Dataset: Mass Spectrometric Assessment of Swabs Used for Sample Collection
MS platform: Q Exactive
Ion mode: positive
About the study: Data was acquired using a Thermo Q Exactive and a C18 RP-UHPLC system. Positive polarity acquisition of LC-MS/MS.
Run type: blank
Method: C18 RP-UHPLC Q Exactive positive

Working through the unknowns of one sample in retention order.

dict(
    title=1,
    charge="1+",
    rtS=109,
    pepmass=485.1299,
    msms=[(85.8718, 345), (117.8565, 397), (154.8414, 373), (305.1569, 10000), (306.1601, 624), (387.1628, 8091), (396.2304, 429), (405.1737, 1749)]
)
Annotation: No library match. Formula candidates: C22H29O8S2+ (69% of fragment height). Precursor loses SO3 to 405.1737.

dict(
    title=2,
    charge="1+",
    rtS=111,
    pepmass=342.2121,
    msms=[(59.0497, 456, "C3H7O+"), (87.0442, 2260, "C4H7O2+"), (89.0598, 5908, "C4H9O2+"), (103.0390, 10000, "C4H7O3+"), (103.0754, 509, "C5H11O2+"), (131.0704, 2340, "C6H11O3+"), (133.0860, 3606), (147.0653, 1234, "C6H11O4+"), (163.0966, 948, "C7H15O4+"), (165.1123, 410, "C7H17O4+"), (175.0966, 1576, "C8H15O4+"), (177.1123, 2020), (191.0917, 967), (195.1228, 361), (207.1225, 307), (235.1178, 362), (251.1491, 1406, "C11H23O6+"), (269.1595, 883, "C11H25O7+"), (279.1439, 1046, "C12H23O7+"), (297.1543, 5693, "C12H25O8+"), (298.1578, 307), (342.2128, 404, "C14H32NO8+ precursor")]
)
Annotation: Tentatively CCOC(=O)COCCOCCOCCOCCOCCO or a related isomer (C14H28O8, [M+NH4]+). Confidence 0.51.
Structure candidates for C14H28O8 [M+NH4]+, most likely first: CCOC(=O)COCCOCCOCCOCCOCCO, p=0.42 | none of these, p=0.58

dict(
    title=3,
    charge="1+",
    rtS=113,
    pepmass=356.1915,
    msms=[(59.0497, 448, "C3H7O+"), (60.0813, 788), (74.0969, 731), (87.0442, 1293, "C4H7O2+"), (89.0599, 452, "C4H9O2+"), (103.0391, 10000, "C4H7O3+"), (103.0756, 2208, "C5H11O2+"), (119.0704, 342), (133.1016, 314), (147.0651, 1102, "C6H11O4+"), (163.0969, 908, "C7H15O4+"), (191.0916, 1182, "C8H15O5+"), (235.1180, 1215, "C10H19O6+"), (265.1284, 4822, "C11H21O7+"), (266.1326, 309), (311.1327, 1584), (356.1925, 1271, "C14H30NO9+ precursor")]
)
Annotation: Tentatively CCOC(=O)COCCOCCOCCOCCOCC(=O)O (C14H26O9, [M+NH4]+). Class: Carboxylic acids and derivatives. Confidence 0.70.
Structure candidates for C14H26O9 [M+NH4]+, most likely first: CCOC(=O)COCCOCCOCCOCCOCC(=O)O, p=0.70 | none of these, p=0.30

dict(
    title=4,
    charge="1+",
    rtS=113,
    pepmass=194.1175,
    msms=[(58.0657, 1781, "C3H8N+"), (89.0598, 3074), (107.0491, 259), (109.9586, 229), (113.9635, 839), (131.9745, 499), (132.9040, 519), (133.0861, 519), (135.0442, 6484, "C8H7O2+"), (138.0662, 1445), (170.9148, 767), (188.9247, 3582), (194.1179, 10000, "C11H16NO2+ precursor")]
)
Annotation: Tentatively (4-carboxyphenyl)methyl-trimethylazanium, C[N+](C)(C)Cc1ccc(C(=O)O)cc1 or a related isomer (C11H16NO2, [M]+). Confidence 0.51.
Structure candidates for C11H16NO2 [M]+, most likely first: (4-carboxyphenyl)methyl-trimethylazanium, C[N+](C)(C)Cc1ccc(C(=O)O)cc1, p=0.49 | (3-carboxyphenyl)methyl-trimethylazanium, C[N+](C)(C)Cc1cccc(C(=O)O)c1, p=0.03 | none of these, p=0.48

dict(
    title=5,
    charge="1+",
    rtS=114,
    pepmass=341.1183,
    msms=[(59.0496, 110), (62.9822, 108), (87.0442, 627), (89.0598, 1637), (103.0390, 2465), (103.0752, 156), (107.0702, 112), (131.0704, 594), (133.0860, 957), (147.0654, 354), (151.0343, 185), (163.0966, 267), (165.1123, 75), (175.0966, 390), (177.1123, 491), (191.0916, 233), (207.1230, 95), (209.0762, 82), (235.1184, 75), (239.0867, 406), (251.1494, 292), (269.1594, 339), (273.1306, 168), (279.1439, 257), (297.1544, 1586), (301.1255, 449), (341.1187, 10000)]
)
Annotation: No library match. No confident formula. Low-mass fragments fit 147.0654 C6H11O4+, 131.0704 C6H11O3+, 103.0752 C5H11O2+, 103.0390 C4H7O3+, 89.0598 C4H9O2+, 87.0442 C4H7O2+. Often a marker: 89.0598 (polyethylene glycol unit); isomers are possible.

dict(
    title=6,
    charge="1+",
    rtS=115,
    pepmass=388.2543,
    msms=[(80.0326, 454), (87.0442, 10000, "C4H7O2+"), (89.0598, 845, "C4H9O2+"), (100.9353, 369), (113.0597, 723, "C6H9O2+"), (131.0706, 3562, "C6H11O3+"), (133.0862, 545), (161.8114, 429), (166.8815, 381), (175.0965, 545, "C8H15O4+"), (217.1103, 461), (219.1227, 2079)]
)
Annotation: Tentatively Octaethylene glycol, OCCOCCOCCOCCOCCOCCOCCOCCO (C16H34O9, [M+NH4]+). Class: Organooxygen compounds. Confidence 0.65.
Structure candidates for C16H34O9 [M+NH4]+, most likely first: Octaethylene glycol, OCCOCCOCCOCCOCCOCCOCCOCCO, p=0.65 | none of these, p=0.35

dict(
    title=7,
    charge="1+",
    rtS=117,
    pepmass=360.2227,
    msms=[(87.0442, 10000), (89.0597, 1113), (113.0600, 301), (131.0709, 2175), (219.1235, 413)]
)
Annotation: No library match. No confident formula. Low-mass fragments fit 131.0709 C6H11O3+, 89.0597 C4H9O2+, 87.0442 C4H7O2+.

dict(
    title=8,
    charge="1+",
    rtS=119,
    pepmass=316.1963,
    msms=[(62.0606, 591, "C2H8NO+"), (81.0702, 1349, "C6H9+"), (87.0443, 7769, "C4H7O2+"), (89.0598, 400), (102.0914, 10000, "C5H12NO+"), (114.0322, 322), (123.1170, 2065, "C9H15+"), (128.1068, 419, "C7H14NO+"), (175.0972, 1484), (215.0533, 336), (226.1619, 344), (245.0632, 6870), (259.1161, 1664), (312.8182, 356)]
)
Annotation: Tentative composition C12H30NO8+. Another ion of the same compound would help confirm this. Confidence 0.72.

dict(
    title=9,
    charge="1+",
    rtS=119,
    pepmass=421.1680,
    msms=[(86.9900, 567), (228.0514, 670), (303.1414, 4180, "C12H24NaO7+"), (318.1532, 2944), (329.2221, 661), (349.1859, 6011), (377.1782, 10000, "C15H30NaO9+"), (378.1794, 872), (421.1669, 1317, "C16H30NaO11+ precursor")]
)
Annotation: Ion C16H30NaO11+, likely [M+Na]+ of C16H30O11; structure open. A better scan would help confirm this. Confidence 0.73.
Structure candidates for C16H30O11 [M+Na]+, most likely first: O=C(O)C(=O)OCCOCCOCCOCCOCCOCCOCCO (in silico), p=0.14 | none of these, p=0.86

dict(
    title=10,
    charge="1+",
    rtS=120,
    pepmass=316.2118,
    msms=[(62.0604, 475, "C2H8NO+"), (81.0701, 724, "C6H9+"), (84.0808, 374), (87.0442, 1667, "C4H7O2+"), (102.0915, 10000, "C5H12NO+"), (115.0390, 356), (123.1169, 2439, "C9H15+"), (128.1071, 439, "C7H14NO+"), (175.0967, 307), (245.0634, 1124), (259.1149, 376), (316.2120, 4277, "C16H30NO5+ precursor")]
)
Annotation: Ion C16H30NO5+, likely [M+H]+ of C16H29NO5; structure open. Class: Fatty Acyls. Confidence 0.89.
Structure candidates for C16H29NO5 [M+H]+, most likely first: COC(=O)CCC(=O)OCCN1C(C)(C)CC(O)CC1(C)C, p=0.11 | CC1(C)CC(OC(=O)CCCC(=O)O)CC(C)(C)N1CCO (in silico), p=0.03 | COC(=O)CCC(=O)OC1CC(C)(C)N(CCO)C(C)(C)C1 (in silico), p=0.03 | none of these, p=0.83

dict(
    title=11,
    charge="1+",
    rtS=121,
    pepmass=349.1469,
    msms=[(177.0433, 490), (221.0695, 563), (231.0838, 607, "C8H16NaO6+"), (275.1095, 1241, "C10H20NaO7+"), (291.0762, 337), (317.1208, 7896, "C12H22NaO8+"), (318.1234, 529), (349.1466, 10000, "C13H26NaO9+ precursor")]
)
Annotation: Ion C13H26NaO9+, likely [M+Na]+ of C13H26O9; structure open. Confidence 0.80.

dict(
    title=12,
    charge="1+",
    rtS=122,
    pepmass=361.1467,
    msms=[(73.0286, 357), (87.0442, 10000, "C4H7O2+"), (88.0475, 1030), (89.0597, 922, "C4H9O2+"), (113.0597, 337), (131.0702, 2039, "C6H11O3+"), (175.0964, 310), (219.1226, 320), (307.1718, 316), (361.1472, 8745, "C14H26NaO9+ precursor")]
)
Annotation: Tentative composition C14H26NaO9+. Confidence 0.60.
Structure candidates for C14H26O9 [M+Na]+, most likely first: CC(=O)OCCOCCOCCOCCOCCOCC(=O)O, p=0.48 | none of these, p=0.52

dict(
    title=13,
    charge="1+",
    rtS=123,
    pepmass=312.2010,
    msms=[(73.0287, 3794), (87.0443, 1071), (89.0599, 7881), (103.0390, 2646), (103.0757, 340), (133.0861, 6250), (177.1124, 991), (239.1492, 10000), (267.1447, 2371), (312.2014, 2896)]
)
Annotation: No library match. Formula candidates: C13H30NO7+ (92% of fragment height). If C13H30NO7+: peaks explained: 267.1447 C11H23O7+, 239.1492 C10H23O6+, 103.0390 C4H7O3+, 89.0599 C4H9O2+, 87.0443 C4H7O2+, 73.0287 C3H5O2+. Precursor loses C2H7N to 267.1447.

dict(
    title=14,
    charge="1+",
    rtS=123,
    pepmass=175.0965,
    msms=[(59.0497, 656, "C3H7O+"), (69.0339, 357), (87.0442, 10000, "C4H7O2+"), (92.9004, 443), (133.0332, 382), (133.9267, 361), (146.0414, 2595), (151.9376, 1349), (155.0459, 413)]
)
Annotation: Ion C8H15O4+, likely [M+H]+ of C8H14O4; structure open. A better scan would help confirm this. Confidence 0.87.
Structure candidates for C8H14O4 [M+H]+, most likely first: Fructone, CCOC(=O)CC1(C)OCCO1, p=0.22 | 1,4-dioxan-2-yl 2-methylpropanoate, CC(C)C(=O)OC1COCCO1, p=0.03 | none of these, p=0.75

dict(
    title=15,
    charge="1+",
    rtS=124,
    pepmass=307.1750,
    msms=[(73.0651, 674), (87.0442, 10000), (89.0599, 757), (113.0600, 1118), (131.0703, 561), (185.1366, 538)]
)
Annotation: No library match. Formula candidates: C14H27O7+ (81% of fragment height). If right, neutral C14H26O7, [M+H]+. If C14H27O7+: fragments: 131.0703 C6H11O3+, 113.0600 C6H9O2+, 89.0599 C4H9O2+, 87.0442 C4H7O2+, 73.0651 C4H9O+.

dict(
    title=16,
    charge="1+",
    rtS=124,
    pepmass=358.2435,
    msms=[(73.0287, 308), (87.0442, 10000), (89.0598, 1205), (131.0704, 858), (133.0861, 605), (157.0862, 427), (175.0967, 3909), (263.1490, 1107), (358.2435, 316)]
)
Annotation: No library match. No confident formula. Low-mass fragments fit 131.0704 C6H11O3+, 89.0598 C4H9O2+, 87.0442 C4H7O2+.

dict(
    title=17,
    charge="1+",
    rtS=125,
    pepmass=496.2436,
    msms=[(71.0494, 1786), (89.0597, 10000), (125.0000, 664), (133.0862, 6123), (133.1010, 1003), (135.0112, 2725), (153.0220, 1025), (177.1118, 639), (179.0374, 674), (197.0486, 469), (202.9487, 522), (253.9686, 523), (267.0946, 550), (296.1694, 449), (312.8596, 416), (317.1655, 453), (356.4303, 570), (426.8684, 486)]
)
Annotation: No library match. No confident formula. Low-mass fragments fit 89.0597 C4H9O2+, 71.0494 C4H7O+. Often a marker: 89.0597 (polyethylene glycol unit); isomers are possible.

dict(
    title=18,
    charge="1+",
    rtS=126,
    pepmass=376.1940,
    msms=[(89.0599, 211, "C4H9O2+"), (102.8895, 54), (133.0861, 82), (231.0837, 210, "C8H16NaO6+"), (261.1296, 95), (275.1100, 212, "C10H20NaO7+"), (278.9012, 53), (289.0906, 428, "C10H18NaO8+"), (303.1409, 70, "C12H24NaO7+"), (319.1361, 58, "C12H24NaO8+"), (332.1316, 79, "C12H23NNaO8+"), (333.1164, 734), (376.1949, 10000, "C15H31NNaO8+ precursor")]
)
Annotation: Ion C15H31NNaO8+, likely [M+Na]+ of C15H31NO8; structure open. Another ion of the same compound would help confirm this. Confidence 0.90.

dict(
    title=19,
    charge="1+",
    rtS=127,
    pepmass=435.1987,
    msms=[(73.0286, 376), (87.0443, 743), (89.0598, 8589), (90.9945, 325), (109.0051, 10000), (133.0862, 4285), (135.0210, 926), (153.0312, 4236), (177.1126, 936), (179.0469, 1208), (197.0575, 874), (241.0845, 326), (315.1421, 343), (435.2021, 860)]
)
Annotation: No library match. Formula candidates: C16H36O11P+ (88% of fragment height); C21H32NaO8+ (88% of fragment height). If right, neutral C16H35O11P, [M+H]+. If C16H36O11P+: fragment formulas: 197.0575 C6H14O5P+, 179.0469 C6H12O4P+, 153.0312 C4H10O4P+, 135.0210 C4H8O3P+, 109.0051 C2H6O3P+, 89.0598 C4H9O2+, 87.0443 C4H7O2+.
